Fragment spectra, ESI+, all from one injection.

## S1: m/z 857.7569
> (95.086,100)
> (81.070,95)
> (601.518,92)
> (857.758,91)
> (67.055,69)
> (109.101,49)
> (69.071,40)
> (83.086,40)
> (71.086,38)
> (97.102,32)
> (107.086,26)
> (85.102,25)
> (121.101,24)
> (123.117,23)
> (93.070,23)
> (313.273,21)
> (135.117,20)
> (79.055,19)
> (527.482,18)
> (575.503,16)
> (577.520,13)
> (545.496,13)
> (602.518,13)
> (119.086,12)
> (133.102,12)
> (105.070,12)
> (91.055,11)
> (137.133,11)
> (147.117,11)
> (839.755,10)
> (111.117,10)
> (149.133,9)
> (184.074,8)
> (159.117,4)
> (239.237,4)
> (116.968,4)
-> C55H101O6+; most likely C55H100O6 as [M+H]+. No structure assigned. (p = 0.84). RT 18.6 min.
Assigned peaks: 857.758: C55H101O6+ (precursor); 577.520: C37H69O4+; 575.503: C37H67O4+; 527.482: C36H63O2+; 239.237: C16H31O+; 159.117: C12H15+; 149.133: C11H17+; 147.117: C11H15+; 137.133: C10H17+; 135.117: C10H15+; 133.102: C10H13+; 123.117: C9H15+; 121.101: C9H13+; 119.086: C9H11+; 111.117: C8H15+; 109.101: C8H13+; 107.086: C8H11+; 105.070: C8H9+; 97.102: C7H13+; 95.086: C7H11+; 93.070: C7H9+; 91.055: C7H7+; 85.102: C6H13+; 83.086: C6H11+; 81.070: C6H9+; 79.055: C6H7+; 71.086: C5H11+; 69.071: C5H9+; 67.055: C5H7+

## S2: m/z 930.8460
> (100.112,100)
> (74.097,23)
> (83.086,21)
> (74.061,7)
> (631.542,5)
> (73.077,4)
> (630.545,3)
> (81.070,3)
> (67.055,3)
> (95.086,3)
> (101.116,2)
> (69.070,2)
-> Tentative composition C59H112NO6+. Class: Glycerolipids. A better scan would help confirm this. (p = 0.85). RT 18.6 min.
Assigned peaks: 83.086: C6H11+

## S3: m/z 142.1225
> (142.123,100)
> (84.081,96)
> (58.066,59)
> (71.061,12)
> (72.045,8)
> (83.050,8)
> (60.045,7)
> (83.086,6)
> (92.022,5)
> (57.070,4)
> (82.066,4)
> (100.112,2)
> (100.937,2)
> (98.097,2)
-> C8H16NO+; most likely C8H15NO as [M+H]+. No structure assigned. (p = 0.71). RT 18.7 min.
Assigned peaks: 142.123: C8H16NO+ (precursor); 84.081: C5H10N+ (loss of C3H6O); 83.086: C6H11+ (loss of C2H5NO); 83.050: C5H7O+ (loss of C3H9N); 82.066: C5H8N+ (loss of C3H8O); 72.045: C3H6NO+ (loss of C5H10); 60.045: C2H6NO+ (loss of C6H10); 58.066: C3H8N+ (loss of C5H8O); 57.070: C4H9+ (loss of C4H7NO)

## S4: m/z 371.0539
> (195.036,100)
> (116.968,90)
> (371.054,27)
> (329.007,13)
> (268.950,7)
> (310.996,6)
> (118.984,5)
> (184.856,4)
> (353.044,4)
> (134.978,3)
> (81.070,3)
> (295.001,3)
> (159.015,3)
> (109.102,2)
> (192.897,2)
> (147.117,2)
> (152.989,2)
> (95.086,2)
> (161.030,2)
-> Likely metal adduct ion. (p = 0.78). RT 18.7 min.

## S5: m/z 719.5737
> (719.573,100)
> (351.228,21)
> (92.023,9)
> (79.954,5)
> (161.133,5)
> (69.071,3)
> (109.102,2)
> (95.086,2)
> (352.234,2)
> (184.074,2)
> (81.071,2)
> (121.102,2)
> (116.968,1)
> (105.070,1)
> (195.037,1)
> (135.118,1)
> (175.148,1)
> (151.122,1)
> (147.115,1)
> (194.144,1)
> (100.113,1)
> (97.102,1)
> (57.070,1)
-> Tentative composition C49H76NaO2+. RT 18.7 min.

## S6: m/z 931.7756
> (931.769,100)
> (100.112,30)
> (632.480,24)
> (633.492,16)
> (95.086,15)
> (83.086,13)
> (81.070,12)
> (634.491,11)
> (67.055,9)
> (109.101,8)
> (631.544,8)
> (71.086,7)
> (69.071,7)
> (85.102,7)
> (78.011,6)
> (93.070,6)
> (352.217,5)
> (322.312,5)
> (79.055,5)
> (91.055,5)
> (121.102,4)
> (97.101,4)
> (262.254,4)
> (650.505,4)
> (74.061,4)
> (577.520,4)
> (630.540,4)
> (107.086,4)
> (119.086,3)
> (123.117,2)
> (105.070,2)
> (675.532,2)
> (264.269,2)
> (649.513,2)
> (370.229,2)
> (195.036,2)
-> Low-mass fragments fit 123.117 C9H15+, 121.102 C9H13+, 119.086 C9H11+, 109.101 C8H13+, 107.086 C8H11+, 105.070 C8H9+, 100.112 C6H14N+, 97.101 C7H13+, 95.086 C7H11+, 93.070 C7H9+, 91.055 C7H7+, 85.102 C6H13+, 83.086 C6H11+, 81.070 C6H9+, 79.055 C6H7+, 71.086 C5H11+, 67.055 C5H7+. No formula scored well. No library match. RT 18.7 min.

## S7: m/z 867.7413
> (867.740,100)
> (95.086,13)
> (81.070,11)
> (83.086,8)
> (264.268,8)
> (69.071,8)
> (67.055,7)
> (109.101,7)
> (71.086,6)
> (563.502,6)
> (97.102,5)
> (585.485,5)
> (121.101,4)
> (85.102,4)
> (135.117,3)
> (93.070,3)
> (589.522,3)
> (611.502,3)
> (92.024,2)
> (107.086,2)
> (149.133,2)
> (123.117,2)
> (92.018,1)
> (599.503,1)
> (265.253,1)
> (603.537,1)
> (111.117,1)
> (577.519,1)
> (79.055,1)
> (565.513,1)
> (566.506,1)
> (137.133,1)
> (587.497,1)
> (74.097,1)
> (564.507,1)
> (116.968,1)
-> C54H100NaO6+; most likely C54H100O6 as [M+Na]+. No structure assigned. (p = 0.88). RT 18.7 min.
Assigned peaks: 867.740: C54H100NaO6+ (precursor); 611.502: C38H68NaO4+; 603.537: C39H71O4+; 599.503: C37H68NaO4+; 589.522: C38H69O4+; 563.502: C34H68NaO4+; 265.253: C18H33O+; 149.133: C11H17+; 137.133: C10H17+; 135.117: C10H15+; 123.117: C9H15+; 121.101: C9H13+; 111.117: C8H15+; 109.101: C8H13+; 107.086: C8H11+; 97.102: C7H13+; 95.086: C7H11+; 93.070: C7H9+; 85.102: C6H13+; 83.086: C6H11+; 81.070: C6H9+; 79.055: C6H7+; 71.086: C5H11+; 69.071: C5H9+; 67.055: C5H7+

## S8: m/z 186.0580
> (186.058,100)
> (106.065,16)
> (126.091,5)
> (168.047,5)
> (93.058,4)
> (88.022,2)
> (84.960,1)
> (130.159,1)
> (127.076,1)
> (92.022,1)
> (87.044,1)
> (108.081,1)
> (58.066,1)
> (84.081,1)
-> Tentative composition C8H12NO2S+. The call may need more than this one scan. (p = 0.84). RT 18.7 min.
Assigned peaks: 186.058: C8H12NO2S+ (precursor); 168.047: C8H10NOS+ (loss of H2O); 127.076: C7H11O2+ (loss of CHNS); 126.091: C7H12NO+ (loss of COS); 108.081: C7H10N+ (loss of CH2O2S); 106.065: C7H8N+ (loss of CH4O2S); 93.058: C6H7N+•; 88.022: C3H6NS+ (loss of C5H6O2); 87.044: C4H7O2+ (loss of C4H5NS)

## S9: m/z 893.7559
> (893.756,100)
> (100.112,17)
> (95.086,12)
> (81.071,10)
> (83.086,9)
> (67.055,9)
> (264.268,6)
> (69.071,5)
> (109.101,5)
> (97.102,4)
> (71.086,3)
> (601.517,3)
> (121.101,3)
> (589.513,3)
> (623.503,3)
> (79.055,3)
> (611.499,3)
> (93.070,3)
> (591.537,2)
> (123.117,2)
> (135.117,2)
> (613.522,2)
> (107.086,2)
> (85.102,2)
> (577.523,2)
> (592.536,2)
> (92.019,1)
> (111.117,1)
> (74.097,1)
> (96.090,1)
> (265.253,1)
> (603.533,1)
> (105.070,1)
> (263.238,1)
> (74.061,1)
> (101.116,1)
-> Ion formula C56H102NaO6+; adduct and structure open. Class: Glycerolipids. (p = 0.94). RT 18.7 min.
Assigned peaks: 893.756: C56H102NaO6+ (precursor); 623.503: C39H68NaO4+; 613.522: C40H69O4+; 603.533: C37H72NaO4+; 601.517: C37H70NaO4+; 591.537: C38H71O4+; 265.253: C18H33O+; 135.117: C10H15+; 123.117: C9H15+; 121.101: C9H13+; 111.117: C8H15+; 109.101: C8H13+; 107.086: C8H11+; 105.070: C8H9+; 97.102: C7H13+; 95.086: C7H11+; 93.070: C7H9+; 85.102: C6H13+; 83.086: C6H11+; 81.071: C6H9+; 79.055: C6H7+; 71.086: C5H11+; 69.071: C5H9+; 67.055: C5H7+

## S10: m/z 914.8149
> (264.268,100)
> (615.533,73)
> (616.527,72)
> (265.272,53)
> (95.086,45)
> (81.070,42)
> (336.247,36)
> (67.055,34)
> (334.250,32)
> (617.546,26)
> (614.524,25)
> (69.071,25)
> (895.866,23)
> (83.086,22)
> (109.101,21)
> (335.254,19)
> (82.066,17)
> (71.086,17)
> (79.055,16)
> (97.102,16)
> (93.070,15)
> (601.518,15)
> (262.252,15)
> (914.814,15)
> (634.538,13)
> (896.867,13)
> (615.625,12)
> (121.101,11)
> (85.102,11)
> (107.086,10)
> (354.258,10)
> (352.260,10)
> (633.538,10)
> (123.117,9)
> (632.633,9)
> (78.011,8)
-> Tentative composition C58H108NO6+. RT 18.8 min.

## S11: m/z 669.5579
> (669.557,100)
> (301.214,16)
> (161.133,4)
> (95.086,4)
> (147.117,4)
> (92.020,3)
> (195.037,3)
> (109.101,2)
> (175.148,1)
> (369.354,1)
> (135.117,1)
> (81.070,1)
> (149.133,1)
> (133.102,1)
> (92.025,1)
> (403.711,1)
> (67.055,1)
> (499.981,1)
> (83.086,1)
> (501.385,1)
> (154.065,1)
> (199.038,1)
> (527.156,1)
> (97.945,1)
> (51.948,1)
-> Tentatively the lipid CE 18:3 (C45H74O2, [M+Na]+). (p = 0.51). RT 18.8 min.
Assigned peaks: 669.557: C45H74NaO2+ (precursor); 301.214: C18H30NaO2+; 175.148: C13H19+; 161.133: C12H17+; 149.133: C11H17+; 147.117: C11H15+; 135.117: C10H15+; 133.102: C10H13+; 109.101: C8H13+; 95.086: C7H11+; 83.086: C6H11+; 81.070: C6H9+; 67.055: C5H7+

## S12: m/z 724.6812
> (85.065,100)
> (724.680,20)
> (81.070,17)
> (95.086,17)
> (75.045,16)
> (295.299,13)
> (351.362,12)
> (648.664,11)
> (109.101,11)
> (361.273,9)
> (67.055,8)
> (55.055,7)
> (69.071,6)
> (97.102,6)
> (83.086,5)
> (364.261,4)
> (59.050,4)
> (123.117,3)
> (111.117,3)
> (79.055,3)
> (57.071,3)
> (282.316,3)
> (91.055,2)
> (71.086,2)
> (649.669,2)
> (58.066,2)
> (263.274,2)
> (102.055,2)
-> Tentative composition C45H90NO5+. (p = 0.83). RT 18.8 min.
Assigned peaks: 724.680: C45H90NO5+ (precursor); 109.101: C8H13+; 97.102: C7H13+; 95.086: C7H11+; 85.065: C5H9O+; 83.086: C6H11+; 81.070: C6H9+; 75.045: C3H7O2+; 69.071: C5H9+; 67.055: C5H7+; 55.055: C4H7+

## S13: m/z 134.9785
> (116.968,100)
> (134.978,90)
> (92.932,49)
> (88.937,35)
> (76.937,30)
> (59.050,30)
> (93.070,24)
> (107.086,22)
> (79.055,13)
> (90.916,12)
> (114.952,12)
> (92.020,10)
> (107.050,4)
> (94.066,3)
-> Likely inorganic or metal-containing ion. (p = 0.80). RT 18.8 min.

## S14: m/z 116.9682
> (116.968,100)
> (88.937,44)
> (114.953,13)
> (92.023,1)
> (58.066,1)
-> Likely inorganic or metal-containing ion. (p = 0.80). RT 18.8 min.

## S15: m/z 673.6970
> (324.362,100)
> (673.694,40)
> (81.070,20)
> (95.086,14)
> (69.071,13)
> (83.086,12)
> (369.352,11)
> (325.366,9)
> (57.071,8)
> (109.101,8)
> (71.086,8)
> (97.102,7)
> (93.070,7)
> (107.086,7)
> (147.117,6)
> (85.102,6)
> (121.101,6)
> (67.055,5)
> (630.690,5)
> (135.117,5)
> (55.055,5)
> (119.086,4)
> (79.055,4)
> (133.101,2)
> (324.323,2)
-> Low-mass fragments fit 147.117 C11H15+, 121.101 C9H13+, 109.101 C8H13+, 107.086 C8H11+, 97.102 C7H13+, 95.086 C7H11+, 93.070 C7H9+, 85.102 C6H13+, 83.086 C6H11+, 81.070 C6H9+, 69.071 C5H9+. No formula scored well. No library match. RT 18.8 min.

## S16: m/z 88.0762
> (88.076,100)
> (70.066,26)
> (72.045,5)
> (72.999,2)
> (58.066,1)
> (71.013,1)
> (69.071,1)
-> Ion formula C4H10NO+; adduct and structure open. (p = 0.92). RT 18.8 min.
Ranked candidates: Diethanolamine, OCCNCCO as [M+H-H2O]+ 28%; 1,2-dimethylaziridin-2-ol, CN1CC1(C)O as [M+H]+ 5%; 2-(1-Aziridinyl)ethanol, OCCN1CC1 as [M+H]+ 4%; none of these 63%
Assigned peaks: 88.076: C4H10NO+ (precursor); 72.045: C3H6NO+ (loss of CH4); 70.066: C4H8N+ (loss of H2O)

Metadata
Source: Homo sapiens
Acquired on: Q-Exactive MS
Study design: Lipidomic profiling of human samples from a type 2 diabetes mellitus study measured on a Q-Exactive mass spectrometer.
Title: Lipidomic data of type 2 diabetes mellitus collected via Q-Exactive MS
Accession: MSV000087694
